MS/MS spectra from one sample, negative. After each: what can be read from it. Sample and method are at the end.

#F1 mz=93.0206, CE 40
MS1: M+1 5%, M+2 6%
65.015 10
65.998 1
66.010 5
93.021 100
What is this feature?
Likely formula C3H2N4 ([M-H]-, ion C3HN4-). tR 84 s.

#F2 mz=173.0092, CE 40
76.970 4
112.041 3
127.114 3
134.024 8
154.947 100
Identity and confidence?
Composition C6H5O6-; not identified further. This scan alone may not settle the call. Some main peaks are unassigned, so the spectrum may be mixed. The spectrum may be mixed. tR 87 s.

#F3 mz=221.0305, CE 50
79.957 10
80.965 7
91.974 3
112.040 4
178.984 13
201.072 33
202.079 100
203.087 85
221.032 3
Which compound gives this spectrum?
Best ion formula, uncertain: C7H9O8-. Another ion of the same compound would help confirm this. Some main peaks are unassigned, so the spectrum may be mixed. tR 88 s.

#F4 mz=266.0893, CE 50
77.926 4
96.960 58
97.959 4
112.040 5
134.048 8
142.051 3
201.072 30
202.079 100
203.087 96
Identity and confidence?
Best ion formula, uncertain: C10H12N5O4-. Some main peaks are unassigned, so the spectrum may be mixed. The spectrum may be mixed. tR 89 s.

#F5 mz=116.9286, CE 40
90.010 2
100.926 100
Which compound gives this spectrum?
Reads as inorganic or metal-containing ion. tR 90 s.

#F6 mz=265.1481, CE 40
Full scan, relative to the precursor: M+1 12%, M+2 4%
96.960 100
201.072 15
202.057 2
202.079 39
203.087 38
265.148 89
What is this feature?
Likely Dodecyl sulfate, CCCCCCCCCCCCOS(=O)(=O)O or a close isomer (C12H26O4S, [M-H]-). tR 90 s.
Chance of each structure for C12H26O4S [M-H]-: Dodecyl sulfate, CCCCCCCCCCCCOS(=O)(=O)O: 0.84 | other: 0.16
Peak formulas, by exact mass: m/z 96.960 HO4S- | m/z 265.148 C12H25O4S- precursor

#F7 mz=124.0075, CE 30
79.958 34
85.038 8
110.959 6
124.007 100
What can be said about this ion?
Likely formula C2H7NO3S ([M-H]-, ion C2H6NO3S-). tR 91 s.
Chance of each structure for C2H7NO3S [M-H]-: Taurine, NCCS(=O)(=O)O: 0.48 | other: 0.52

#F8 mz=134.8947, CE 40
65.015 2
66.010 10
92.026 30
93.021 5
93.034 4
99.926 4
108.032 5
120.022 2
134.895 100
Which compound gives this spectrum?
No confident formula. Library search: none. The spectrum may be mixed. tR 91 s.

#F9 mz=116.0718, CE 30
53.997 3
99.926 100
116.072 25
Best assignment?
Composition C5H10NO2-; not identified further. This scan alone may not settle the call. Some main peaks are unassigned, so the spectrum may be mixed. The spectrum may be mixed. tR 92 s.

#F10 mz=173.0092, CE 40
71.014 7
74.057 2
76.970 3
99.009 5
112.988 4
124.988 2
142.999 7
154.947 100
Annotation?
Composition C6H5O6-; not identified further. Some main peaks are unassigned, so the spectrum may be mixed. The spectrum may be mixed. tR 93 s.

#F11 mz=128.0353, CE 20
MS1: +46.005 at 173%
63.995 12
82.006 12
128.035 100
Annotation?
Composition C5H6NO3-; not identified further. This scan alone may not settle the call. tR 93 s.
Peak formulas, by exact mass: m/z 63.995 C4O-• | m/z 82.006 C4H2O2-• | m/z 128.035 C5H6NO3- precursor

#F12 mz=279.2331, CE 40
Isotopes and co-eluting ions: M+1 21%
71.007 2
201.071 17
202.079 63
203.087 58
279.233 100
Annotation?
Best ion formula, uncertain: C18H31O2-. Some main peaks are unassigned, so the spectrum may be mixed. tR 93 s.

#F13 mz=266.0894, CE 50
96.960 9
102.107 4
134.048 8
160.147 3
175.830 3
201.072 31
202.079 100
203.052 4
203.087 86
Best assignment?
Best ion formula, uncertain: C10H12N5O4-. Some main peaks are unassigned, so the spectrum may be mixed. The spectrum may be mixed. tR 94 s.

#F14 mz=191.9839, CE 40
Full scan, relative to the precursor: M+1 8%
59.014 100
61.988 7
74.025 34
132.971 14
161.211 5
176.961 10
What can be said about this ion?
No confident formula. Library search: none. tR 94 s.

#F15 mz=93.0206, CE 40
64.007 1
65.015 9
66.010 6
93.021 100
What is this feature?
Likely formula C3H2N4 ([M-H]-, ion C3HN4-). tR 95 s.

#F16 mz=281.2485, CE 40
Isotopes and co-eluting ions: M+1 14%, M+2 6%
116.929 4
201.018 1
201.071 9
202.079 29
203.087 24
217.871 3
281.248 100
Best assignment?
Composition C18H33O2-; not identified further. tR 95 s.

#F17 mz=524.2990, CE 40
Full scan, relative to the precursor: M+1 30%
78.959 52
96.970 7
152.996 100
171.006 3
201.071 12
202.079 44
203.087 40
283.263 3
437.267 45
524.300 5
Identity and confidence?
Probably LPS 18:0, C24H48NO9P, as [M-H]-. tR 96 s.
Peak formulas, by exact mass: m/z 78.959 O3P- | m/z 96.970 H2O4P- | m/z 152.996 C3H6O5P- | m/z 437.267 C21H42O7P- | m/z 524.300 C24H47NO9P- precursor

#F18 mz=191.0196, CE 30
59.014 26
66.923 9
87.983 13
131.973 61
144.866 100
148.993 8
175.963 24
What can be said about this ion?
Composition C6H7O7-; not identified further. Some main peaks are unassigned, so the spectrum may be mixed. The spectrum may be mixed. tR 97 s.

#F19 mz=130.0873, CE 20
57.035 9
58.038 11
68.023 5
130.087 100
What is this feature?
Likely formula C6H13NO2 ([M-H]-, ion C6H12NO2-). The spectrum may be mixed. tR 98 s.

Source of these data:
Instrument: Thermo Orbitrap Exploris 120
Run type: pooled QC
Sample metadata: material: Colon; chromatography: HILIC; Premier ZHILIC column (2.1 × 100 mm, 1.7 μm)
Title: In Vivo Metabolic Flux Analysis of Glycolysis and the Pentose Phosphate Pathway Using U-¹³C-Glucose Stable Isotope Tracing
